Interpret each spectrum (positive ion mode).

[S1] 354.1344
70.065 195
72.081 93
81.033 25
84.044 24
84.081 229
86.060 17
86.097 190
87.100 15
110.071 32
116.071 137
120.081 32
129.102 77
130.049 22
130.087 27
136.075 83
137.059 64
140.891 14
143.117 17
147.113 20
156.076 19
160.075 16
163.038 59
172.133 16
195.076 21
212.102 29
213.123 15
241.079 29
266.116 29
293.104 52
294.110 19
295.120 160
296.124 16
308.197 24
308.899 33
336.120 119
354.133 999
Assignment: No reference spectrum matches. No confident formula. Small ions: 156.076 C6H10N3O2+, 147.113 C6H15N2O2+, 130.087 C6H12NO2+, 130.049 C5H8NO3+, 120.081 C8H10N+, 116.071 C5H10NO2+, 110.071 C5H8N3+, 86.097 C5H12N+, 86.060 C4H8NO+, 84.081 C5H10N+, 84.044 C4H6NO+, 72.081 C4H10N+, 70.065 C4H8N+. Commonly read as 86.097 (leucine or isoleucine immonium), 84.081 (lysine or pipecolate immonium), 70.065 (proline immonium), though other structures fit. RT 129 s.

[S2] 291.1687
58.927 16
64.001 16
69.070 21 C5H9+
70.065 319 C4H8N+
72.081 46 C4H10N+
80.050 183 C5H6N+
81.034 30 C5H5O+
84.044 28 C4H6NO+
84.081 197 C5H10N+
86.096 211 C5H12N+
92.866 21
93.070 18 C7H9+
95.086 27 C7H11+
97.065 21 C6H9O+
110.072 24
111.044 18 C6H7O2+
114.055 117 C5H8NO2+
116.071 329 C5H10NO2+
120.081 28 C8H10N+
124.076 20 C7H10NO+
129.102 28 C6H13N2O+
136.076 25 C8H10NO+
137.071 117 C7H9N2O+
166.123 27 C10H16NO+
176.072 32
198.776 22
213.057 25
227.072 27
231.065 44
247.144 33 C14H19N2O2+ loss of C2H4O
272.094 27
272.127 20
274.109 26
286.785 21
291.171 999 C16H23N2O3+ precursor
Assignment: Likely formula C16H23N2O3 ([M]+, ion C16H23N2O3+). (p = 0.79). RT 121 s.
Structure candidates for C16H23N2O3 [M]+, most likely first: O=C(O)C1CCCN1C(=O)CCCCC[n+]1ccccc1 (in silico), p=0.22; not listed, p=0.78

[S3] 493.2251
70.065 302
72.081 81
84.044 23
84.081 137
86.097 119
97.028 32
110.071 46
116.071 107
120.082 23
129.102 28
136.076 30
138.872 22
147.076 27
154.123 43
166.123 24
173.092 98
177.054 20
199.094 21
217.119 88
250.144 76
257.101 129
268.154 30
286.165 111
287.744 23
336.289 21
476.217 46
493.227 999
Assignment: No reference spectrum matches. No confident formula. Small ions: 166.123 C10H16NO+, 154.123 C9H16NO+, 147.076 C5H11N2O3+, 136.076 C8H10NO+, 116.071 C5H10NO2+, 110.071 C5H8N3+, 97.028 C5H5O2+, 86.097 C5H12N+, 84.081 C5H10N+, 84.044 C4H6NO+, 72.081 C4H10N+, 70.065 C4H8N+. Commonly read as 110.071 (histidine immonium), 86.097 (leucine or isoleucine immonium), 84.081 (lysine or pipecolate immonium), though other structures fit. RT 128 s.

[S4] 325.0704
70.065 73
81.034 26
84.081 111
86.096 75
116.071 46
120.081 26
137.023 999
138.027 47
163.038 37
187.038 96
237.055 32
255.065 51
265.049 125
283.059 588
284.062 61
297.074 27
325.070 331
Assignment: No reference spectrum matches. Candidate ion formulas, none certain: C10H17N2O8S+, score 0.26. Mass differences fit C2H2O to 283.059, C2H4O2 to 265.049. Small ions: 86.096 C5H12N+, 84.081 C5H10N+, 70.065 C4H8N+. RT 126 s.

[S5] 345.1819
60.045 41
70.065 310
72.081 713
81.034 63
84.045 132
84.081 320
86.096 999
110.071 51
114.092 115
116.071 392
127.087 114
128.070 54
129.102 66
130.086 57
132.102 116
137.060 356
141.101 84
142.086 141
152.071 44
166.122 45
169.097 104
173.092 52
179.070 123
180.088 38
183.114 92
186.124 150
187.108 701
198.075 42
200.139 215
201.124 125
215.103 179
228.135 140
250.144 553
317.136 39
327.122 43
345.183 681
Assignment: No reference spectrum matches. Candidate ion formulas, none certain: C19H25N2O4+, score 0.12. Small ions: 173.092 C7H13N2O3+, 169.097 C8H13N2O2+, 132.102 C6H14NO2+, 130.086 C6H12NO2+, 127.087 C6H11N2O+, 116.071 C5H10NO2+, 114.092 C6H12NO+, 110.071 C5H8N3+, 86.096 C5H12N+, 84.081 C5H10N+, 84.045 C4H6NO+, 81.034 C5H5O+, 72.081 C4H10N+, 70.065 C4H8N+. Commonly read as 86.096 (leucine or isoleucine immonium), 84.081 (lysine or pipecolate immonium), 70.065 (proline immonium), though other structures fit. RT 122 s.

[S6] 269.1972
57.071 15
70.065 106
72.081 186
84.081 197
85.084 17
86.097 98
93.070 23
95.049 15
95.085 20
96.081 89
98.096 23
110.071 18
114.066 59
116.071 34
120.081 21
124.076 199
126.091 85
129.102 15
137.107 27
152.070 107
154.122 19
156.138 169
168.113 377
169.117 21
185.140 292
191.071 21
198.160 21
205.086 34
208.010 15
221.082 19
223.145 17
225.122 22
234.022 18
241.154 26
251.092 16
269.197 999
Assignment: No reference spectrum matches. Candidate ion formulas, none certain: C13H25N4O2+, score 0.35. Small ions: 168.113 C8H14N3O+, 156.138 C9H18NO+, 137.107 C8H13N2+, 126.091 C7H12NO+, 124.076 C7H10NO+, 120.081 C8H10N+, 116.071 C5H10NO2+, 98.096 C6H12N+, 96.081 C6H10N+, 95.085 C7H11+, 93.070 C7H9+, 86.097 C5H12N+, 84.081 C5H10N+, 72.081 C4H10N+, 70.065 C4H8N+. Commonly read as 86.097 (leucine or isoleucine immonium), 84.081 (lysine or pipecolate immonium), 70.065 (proline immonium), though other structures fit. RT 123 s.

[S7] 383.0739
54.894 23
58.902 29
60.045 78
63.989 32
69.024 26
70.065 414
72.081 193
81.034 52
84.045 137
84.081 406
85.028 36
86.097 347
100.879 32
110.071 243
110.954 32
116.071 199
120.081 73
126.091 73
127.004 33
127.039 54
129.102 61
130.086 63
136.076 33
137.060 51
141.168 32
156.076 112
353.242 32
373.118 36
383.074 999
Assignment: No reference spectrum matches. No confident formula. Small ions: 156.076 C6H10N3O2+, 136.076 C8H10NO+, 130.086 C6H12NO2+, 129.102 C6H13N2O+, 127.039 C6H7O3+, 120.081 C8H10N+, 116.071 C5H10NO2+, 110.071 C5H8N3+, 86.097 C5H12N+, 85.028 C4H5O2+, 84.081 C5H10N+, 84.045 C4H6NO+, 81.034 C5H5O+, 72.081 C4H10N+, 70.065 C4H8N+, 60.045 C2H6NO+. Commonly read as 120.081 (phenylalanine immonium), 110.071 (histidine immonium), 86.097 (leucine or isoleucine immonium), though other structures fit. RT 127 s.

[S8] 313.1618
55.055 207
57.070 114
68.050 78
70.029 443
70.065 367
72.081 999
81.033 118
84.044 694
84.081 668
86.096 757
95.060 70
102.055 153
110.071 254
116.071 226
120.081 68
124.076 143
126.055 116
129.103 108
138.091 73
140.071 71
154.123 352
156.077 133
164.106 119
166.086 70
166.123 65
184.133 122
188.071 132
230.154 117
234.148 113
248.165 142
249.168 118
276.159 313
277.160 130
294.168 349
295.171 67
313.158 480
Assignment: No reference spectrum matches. Candidate ion formulas, none certain: C12H21N6O4+, score 0.09. Small ions: 154.123 C9H16NO+, 140.071 C7H10NO2+, 129.103 C6H13N2O+, 126.055 C6H8NO2+, 124.076 C7H10NO+, 120.081 C8H10N+, 116.071 C5H10NO2+, 110.071 C5H8N3+, 102.055 C4H8NO2+, 95.060 C5H7N2+, 86.096 C5H12N+, 84.081 C5H10N+, 84.044 C4H6NO+, 81.033 C5H5O+, 72.081 C4H10N+, 70.065 C4H8N+, 70.029 C3H4NO+, 68.050 C4H6N+, 57.070 C4H9+, 55.055 C4H7+. Commonly read as 110.071 (histidine immonium), 86.096 (leucine or isoleucine immonium), 84.081 (lysine or pipecolate immonium), though other structures fit. RT 131 s.

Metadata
Species: Homo sapiens
MS platform: Q Exactive
Study design: Human stool samples were stored either dry or in buffer to optimise fecal metabolomics sample handling. Paired samples from the same specimens were compared between the two storage conditions, alongside blanks, washes and standard mixes.
Preparation in this study: Fecal samples (200 mg in 1 ml) extracted and analysed by C18 reversed-phase UHPLC on a Thermo Q Exactive in positive mode.
Run details: treatment: stored dry (no buffer); material: stool; method: C18 RP UHPLC positive, Q Exactive
Project: Neurogerm Core buffer-stored samples.
Tags: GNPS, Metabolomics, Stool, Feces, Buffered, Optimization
